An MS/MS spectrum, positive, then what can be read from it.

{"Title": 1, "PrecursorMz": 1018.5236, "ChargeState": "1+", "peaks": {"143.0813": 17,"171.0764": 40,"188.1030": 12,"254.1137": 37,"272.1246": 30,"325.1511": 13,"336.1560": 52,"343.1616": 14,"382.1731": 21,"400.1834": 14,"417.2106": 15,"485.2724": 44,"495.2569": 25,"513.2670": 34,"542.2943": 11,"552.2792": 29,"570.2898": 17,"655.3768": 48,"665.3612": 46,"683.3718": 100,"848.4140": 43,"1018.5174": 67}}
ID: Low-mass fragments fit 171.0764 C7H11N2O3+, 143.0813 C6H11N2O2+. Formula: undetermined. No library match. It comes off at 4.8 min.

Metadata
Organism: Burkholderia
Acquired on: Orbitrap ID-X
Method: Orbitrap ID-X LC-MS/MS
Extract: XAD resin
Medium: 2S4G
Data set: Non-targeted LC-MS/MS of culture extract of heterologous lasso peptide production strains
